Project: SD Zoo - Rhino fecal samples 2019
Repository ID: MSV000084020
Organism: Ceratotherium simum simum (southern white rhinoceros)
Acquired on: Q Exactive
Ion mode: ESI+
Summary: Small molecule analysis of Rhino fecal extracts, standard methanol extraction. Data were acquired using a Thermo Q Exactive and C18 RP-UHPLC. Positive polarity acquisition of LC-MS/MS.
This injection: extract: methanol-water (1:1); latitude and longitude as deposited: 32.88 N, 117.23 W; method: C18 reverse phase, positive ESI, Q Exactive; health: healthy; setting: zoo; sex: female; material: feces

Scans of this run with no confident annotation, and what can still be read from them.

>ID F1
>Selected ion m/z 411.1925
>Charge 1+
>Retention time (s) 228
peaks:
369.043;7.5
266.079;6.4
265.155;27.4 <C14H21N2O3+>
235.144;30.9 <C13H19N2O2+ from *NCCCCNC(=O)C=Cc1ccc(O)cc1>
177.055;100.0 <C10H9O3+ feruloyl acylium>
147.044;35.6 <C9H7O2+ coumaroyl acylium>
145.029;27.1 <C9H5O2+>
112.016;5.9
92.110;5.4
//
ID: Likely COc1cc(C=CC(=O)NCCCCNC(=O)C=Cc2ccc(O)cc2)ccc1O (C23H26N2O5, [M+H]+). Likely class: Cinnamic acids and derivatives. Confidence 0.71.
Possible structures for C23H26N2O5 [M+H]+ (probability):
  COc1cc(C=CC(=O)NCCCCNC(=O)C=Cc2ccc(O)cc2)ccc1O (0.71)
  Coumaroyl feruloylputrescine, COc1cc(C=CC(=O)N(CCCCN)C(=O)C=Cc2ccc(O)cc2)ccc1O (0.04)
  none of these (0.25)

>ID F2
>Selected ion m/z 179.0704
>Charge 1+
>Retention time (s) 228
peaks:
179.069;7.0 <C10H11O3+ (precursor)>
175.028;4.9
161.097;5.3
155.975;5.5
148.047;5.4
147.044;100.0 <C9H7O2+ loss of CH4O>
137.096;6.1
133.101;7.3
119.086;5.7
119.049;21.2 <C8H7O+ loss of C2H4O2>
95.086;4.6 <C7H11+ loss of C3O3>
91.054;8.2 <C7H7+ loss of C3H4O3>
56.965;6.8
//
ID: [M+H]+ of C10H10O3; best candidate, uncertain: Methyl 4-hydroxycinnamate, COC(=O)C=Cc1ccc(O)cc1. Likely class: Cinnamic acids and derivatives. Confidence 0.64.
Possible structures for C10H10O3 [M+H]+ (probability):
  Methyl 4-hydroxycinnamate, COC(=O)C=Cc1ccc(O)cc1 (0.64)
  methyl (2E)-3-(3-hydroxyphenyl)acrylate, COC(=O)C=Cc1cccc(O)c1 (0.04)
  none of these (0.32)

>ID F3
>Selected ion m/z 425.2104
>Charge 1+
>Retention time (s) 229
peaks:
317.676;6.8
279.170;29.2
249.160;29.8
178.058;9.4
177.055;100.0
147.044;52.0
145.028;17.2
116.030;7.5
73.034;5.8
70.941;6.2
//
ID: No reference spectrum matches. Ranked ion formulas (unconfirmed): C21H33N2O5S+ (77% of fragment height).

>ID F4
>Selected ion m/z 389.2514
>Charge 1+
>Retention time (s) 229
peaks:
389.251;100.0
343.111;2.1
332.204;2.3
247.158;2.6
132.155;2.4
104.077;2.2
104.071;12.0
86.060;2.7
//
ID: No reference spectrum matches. Formula: undetermined. Low-mass fragments fit 104.071 C4H10NO2+, 86.060 C4H8NO+.

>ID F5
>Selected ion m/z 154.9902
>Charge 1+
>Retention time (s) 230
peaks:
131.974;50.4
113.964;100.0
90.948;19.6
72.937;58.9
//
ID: Reads as inorganic or metal-containing ion. Confidence 0.80.

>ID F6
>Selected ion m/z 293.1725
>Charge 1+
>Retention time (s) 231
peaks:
293.173;100.0 <C15H26NaO4+ (precursor)>
275.201;15.8
275.162;9.5 <C15H24NaO3+ loss of H2O>
151.112;6.7 <C10H15O+>
147.117;5.4 <C11H15+>
133.101;7.3 <C10H13+>
119.086;5.7 <C9H11+>
109.065;8.6 <C7H9O+>
107.086;10.7 <C8H11+>
105.070;5.9 <C8H9+>
95.086;8.7 <C7H11+>
95.049;5.2 <C6H7O+>
93.070;7.3 <C7H9+>
81.070;13.4 <C6H9+>
//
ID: Likely formula C15H26O4 ([M+Na]+, ion C15H26NaO4+). Confidence 0.75.

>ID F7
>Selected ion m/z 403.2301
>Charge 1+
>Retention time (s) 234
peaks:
403.232;100.0 <C18H36NaO8+ (precursor)>
367.208;9.0
331.209;62.7 <C15H32NaO6+ loss of C3H4O2>
284.016;5.3
278.102;13.3
253.884;4.8
178.042;4.3
178.024;4.6
//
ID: Likely formula C18H36O8 ([M+Na]+, ion C18H36NaO8+). A better scan would help confirm this. Confidence 0.90.
Possible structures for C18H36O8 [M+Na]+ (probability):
  CCC(C)COCCOCCOCCOCCOCCOCCC(=O)O (0.22)
  CC(O)COC(C)COC(C)COC(C)COC(C)COCCC(=O)O (0.21)
  CCCCCOCCOCCOCCOCCOCCOCCC(=O)O (0.04)
  none of these (0.53)

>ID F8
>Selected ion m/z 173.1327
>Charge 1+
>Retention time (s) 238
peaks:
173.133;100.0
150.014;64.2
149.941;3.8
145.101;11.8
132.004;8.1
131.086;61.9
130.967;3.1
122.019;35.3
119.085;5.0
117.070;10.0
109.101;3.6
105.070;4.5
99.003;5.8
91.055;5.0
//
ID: Composition C13H17+; not identified further.

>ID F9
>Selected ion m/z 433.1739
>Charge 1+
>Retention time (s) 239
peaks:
433.176;35.1 <C23H26N2NaO5+ (precursor)>
258.160;6.6
255.079;6.5 <C17H12NaO+>
248.716;5.6
119.089;7.5
118.086;100.0 <C5H12NO2+>
//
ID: Best ion formula, uncertain: C23H26N2NaO5+. Another ion of the same compound would help confirm this. Confidence 0.70.

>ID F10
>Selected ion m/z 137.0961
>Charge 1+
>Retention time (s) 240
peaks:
137.096;100.0 <C9H13O+ (precursor)>
128.951;70.8
122.036;11.2
109.101;23.0 <C8H13+ loss of CO>
109.065;15.4 <C7H9O+ loss of C2H4>
95.086;59.0 <C7H11+ loss of C2H2O>
95.050;13.2 <C6H7O+ loss of C3H6>
91.055;10.0 <C7H7+ loss of C2H6O>
88.969;22.7
81.070;64.0 <C6H9+ loss of C3H4O>
79.055;18.5 <C6H7+ loss of C3H6O>
69.070;9.8 <C5H9+ loss of C4H4O>
67.055;29.0 <C5H7+ loss of C4H6O>
55.935;34.2
//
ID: Composition C9H13O+; not identified further. Confidence 1.00.

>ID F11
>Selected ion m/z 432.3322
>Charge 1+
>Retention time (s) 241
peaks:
432.332;10.4 <C23H46NO6+ (precursor)>
118.086;100.0 <C5H12NO2+>
//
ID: Best ion formula, uncertain: C23H46NO6+. Another ion of the same compound would help confirm this. Confidence 0.72.

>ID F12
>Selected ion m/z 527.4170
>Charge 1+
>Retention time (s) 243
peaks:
527.417;92.7 <C28H55N4O5+ (precursor)>
509.401;4.5
411.323;7.7 <C23H43N2O4+>
383.736;4.3
298.238;28.5 <C17H32NO3+>
172.154;4.0
171.149;39.0 <C9H19N2O+>
112.112;6.5 <C7H14N+>
100.076;100.0 <C5H10NO+>
//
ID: Best ion formula, uncertain: C28H55N4O5+. Another ion of the same compound would help confirm this. Confidence 0.56.

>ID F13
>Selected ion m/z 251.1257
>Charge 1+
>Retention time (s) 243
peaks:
251.127;100.0 <C12H20NaO4+ (precursor)>
233.153;31.7
229.078;14.1
205.159;14.7
197.133;15.4
193.083;37.9 <C9H14NaO3+ loss of C3H6O>
187.149;14.9
131.085;16.8 <C10H11+>
121.101;16.5 <C9H13+>
121.065;14.3 <C8H9O+>
107.085;17.3 <C8H11+>
95.086;22.2 <C7H11+>
93.070;17.4 <C7H9+>
81.070;28.4 <C6H9+>
//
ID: Best ion formula, uncertain: C12H20NaO4+. Confidence 0.55.

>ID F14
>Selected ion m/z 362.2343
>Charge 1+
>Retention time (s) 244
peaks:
362.233;100.0 <C21H32NO4+ (precursor)>
345.222;6.7
344.222;53.2 <C21H30NO3+ loss of H2O>
86.061;4.1 <C4H8NO+>
57.981;3.5
//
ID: Best ion formula, uncertain: C21H32NO4+. Confidence 0.74.

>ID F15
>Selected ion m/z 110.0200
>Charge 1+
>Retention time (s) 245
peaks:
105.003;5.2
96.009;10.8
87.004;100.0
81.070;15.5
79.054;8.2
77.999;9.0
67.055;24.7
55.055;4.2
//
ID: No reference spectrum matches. Formula: undetermined.

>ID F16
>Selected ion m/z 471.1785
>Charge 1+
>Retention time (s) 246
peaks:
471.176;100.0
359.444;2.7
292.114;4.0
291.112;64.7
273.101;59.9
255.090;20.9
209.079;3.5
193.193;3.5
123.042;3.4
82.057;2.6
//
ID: Composition C27H28NaO6+; not identified further. Another ion of the same compound would help confirm this.

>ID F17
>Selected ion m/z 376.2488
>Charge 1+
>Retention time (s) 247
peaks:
376.249;100.0 <C22H34NO4+ (precursor)>
314.089;2.4
290.212;15.7 <C18H28NO2+ loss of C4H6O2>
273.204;2.8
272.201;20.4 <C18H26NO+>
222.757;2.4
113.121;2.3
104.868;2.3
87.044;6.2 <C4H7O2+>
62.023;1.8 <CH4NO2+>
61.080;1.7
//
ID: Best ion formula, uncertain: C22H34NO4+. Confidence 0.70.

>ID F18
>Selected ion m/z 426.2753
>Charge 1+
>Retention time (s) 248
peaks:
426.275;100.0 <C25H36N3O3+ (precursor)>
302.193;10.2
301.191;87.2 <C18H25N2O2+>
300.183;8.8 <C18H24N2O2+•>
272.152;4.6
126.091;10.6 <C7H12NO+>
122.097;13.3 <C8H12N+>
83.086;11.8 <C6H11+>
55.055;4.7 <C4H7+>
//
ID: Best ion formula, uncertain: C25H36N3O3+. Confidence 0.69.

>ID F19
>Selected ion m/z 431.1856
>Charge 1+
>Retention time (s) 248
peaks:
431.186;4.6 <C27H27O5+ (precursor)>
413.175;9.1 <C27H25O4+ loss of H2O>
319.134;5.9 <C21H19O3+>
281.117;5.5 <C18H17O3+>
275.106;9.5 <C19H15O2+>
239.107;15.2 <C16H15O2+>
187.076;5.3 <C12H11O2+>
145.065;16.6 <C10H9O+>
133.065;91.2 <C9H9O+>
123.042;5.6
119.090;6.9
118.086;100.0
107.049;9.9 <C7H7O+>
105.070;5.3 <C8H9+>
//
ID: Composition C27H27O5+; not identified further. A better scan would help confirm this. Confidence 0.92.

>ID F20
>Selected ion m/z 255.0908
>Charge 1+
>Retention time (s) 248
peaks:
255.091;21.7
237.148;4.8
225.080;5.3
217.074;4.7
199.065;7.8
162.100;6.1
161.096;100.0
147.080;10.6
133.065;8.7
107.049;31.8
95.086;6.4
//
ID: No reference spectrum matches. Formula: undetermined. Low-mass fragments fit 107.049 C7H7O+, 95.086 C7H11+.

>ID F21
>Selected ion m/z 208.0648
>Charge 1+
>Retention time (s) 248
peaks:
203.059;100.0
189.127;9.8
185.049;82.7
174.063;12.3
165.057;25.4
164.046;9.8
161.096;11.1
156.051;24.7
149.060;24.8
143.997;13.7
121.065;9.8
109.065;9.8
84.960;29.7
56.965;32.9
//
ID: Likely calcium adduct ion: CaC9H14NO2+. Confidence 0.67.

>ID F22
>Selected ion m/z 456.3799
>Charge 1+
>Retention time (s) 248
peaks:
456.380;100.0 <C25H50N3O4+ (precursor)>
424.261;4.5
400.364;3.6
397.341;7.6
376.928;4.1
249.287;3.7
199.180;14.3 <C11H23N2O+>
180.837;3.6
144.102;6.9 <C7H14NO2+>
140.144;6.6 <C9H18N+>
123.042;3.8 <C5H5N3O+•>
114.091;26.7 <C6H12NO+>
86.097;12.8 <C5H12N+>
//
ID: Likely formula C25H49N3O4 ([M+H]+, ion C25H50N3O4+). A better scan would help confirm this. Confidence 0.72.
Possible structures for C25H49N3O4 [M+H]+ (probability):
  CC(=O)NCCCCNCCCCCNC(=O)CCCCCCCCCCCCC(=O)O (in silico) (0.15)
  none of these (0.85)

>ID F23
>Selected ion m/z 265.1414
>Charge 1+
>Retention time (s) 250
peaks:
265.141;100.0 <C13H22NaO4+ (precursor)>
262.082;3.8
219.138;4.5
207.135;7.2 <C11H20NaO2+ loss of C2H2O2>
135.081;5.6 <C9H11O+>
119.086;3.8 <C9H11+>
109.101;4.8 <C8H13+>
109.065;6.8 <C7H9O+>
107.085;5.3 <C8H11+>
99.943;3.6
95.086;6.0 <C7H11+>
89.860;4.3
81.070;9.6 <C6H9+>
67.055;8.0 <C5H7+>
//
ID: Best ion formula, uncertain: C13H22NaO4+. A better scan would help confirm this. Confidence 0.71.
Possible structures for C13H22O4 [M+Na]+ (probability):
  methyl 2-acetyloxy-1-butylcyclopentane-1-carboxylate, CCCCC1(C(=O)OC)CCCC1OC(C)=O (0.09)
  COC(=O)C1(CC(C)C)CCCC1OC(C)=O (0.03)
  none of these (0.88)

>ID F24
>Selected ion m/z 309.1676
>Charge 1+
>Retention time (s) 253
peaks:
309.168;100.0 <C15H26NaO5+ (precursor)>
291.197;15.0
273.185;9.2
123.117;5.7 <C9H15+>
121.101;6.7 <C9H13+>
119.086;5.7 <C9H11+>
109.101;9.9 <C8H13+>
109.065;8.6 <C7H9O+>
107.085;8.9 <C8H11+>
97.101;5.6 <C7H13+>
95.085;13.3 <C7H11+>
93.070;6.6 <C7H9+>
81.070;20.3 <C6H9+>
69.070;6.8 <C5H9+>
//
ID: Likely formula C15H26O5 ([M+Na]+, ion C15H26NaO5+). Confidence 0.72.

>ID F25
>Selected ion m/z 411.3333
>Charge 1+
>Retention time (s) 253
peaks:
411.335;100.0 <C22H43N4O3+ (precursor)>
394.302;7.0
348.264;7.1 <C20H34N3O2+ loss of C2H9NO>
340.186;6.2
331.191;8.7
324.253;16.4 <C19H34NO3+ loss of C3H9N3>
236.990;4.8
199.147;5.3
174.218;5.0
156.126;4.8
147.043;7.2 <C9H7O2+>
114.102;7.9 <C5H12N3+>
95.086;4.6 <C7H11+>
72.081;13.6 <C4H10N+>
//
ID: Composition C22H43N4O3+; not identified further. A better scan would help confirm this. Confidence 0.96.

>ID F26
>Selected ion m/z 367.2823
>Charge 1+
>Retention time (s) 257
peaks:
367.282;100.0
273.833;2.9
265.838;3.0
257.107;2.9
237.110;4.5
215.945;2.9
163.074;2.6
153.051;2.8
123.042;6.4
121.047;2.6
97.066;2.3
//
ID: Best ion formula, uncertain: C20H40NaO4+. A better scan would help confirm this.

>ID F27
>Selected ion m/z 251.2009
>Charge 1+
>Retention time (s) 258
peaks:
251.201;14.5 <C16H27O2+ (precursor)>
193.084;15.2
191.179;6.2 <C14H23+ loss of C2H4O2>
135.117;5.7 <C10H15+>
123.117;7.6 <C9H15+>
121.101;5.7 <C9H13+>
109.101;20.8 <C8H13+>
107.085;5.4 <C8H11+>
95.086;36.6 <C7H11+>
93.070;4.6 <C7H9+>
81.070;100.0 <C6H9+>
69.070;6.7 <C5H9+>
67.055;6.5 <C5H7+>
55.055;4.3 <C4H7+>
//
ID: Likely formula C16H26O2 ([M+H]+, ion C16H27O2+). Confidence 0.73.

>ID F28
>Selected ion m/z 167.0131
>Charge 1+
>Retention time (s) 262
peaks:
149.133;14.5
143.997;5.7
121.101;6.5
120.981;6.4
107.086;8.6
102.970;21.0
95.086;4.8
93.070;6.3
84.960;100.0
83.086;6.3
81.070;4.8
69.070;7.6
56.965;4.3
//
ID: Likely calcium adduct ion: CaC5H7N2O2+. Confidence 0.52.

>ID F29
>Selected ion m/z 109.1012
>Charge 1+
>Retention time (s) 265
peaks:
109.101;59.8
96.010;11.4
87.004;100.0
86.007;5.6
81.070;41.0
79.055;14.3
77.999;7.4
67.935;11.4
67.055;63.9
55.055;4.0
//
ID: Composition C8H13+; not identified further.
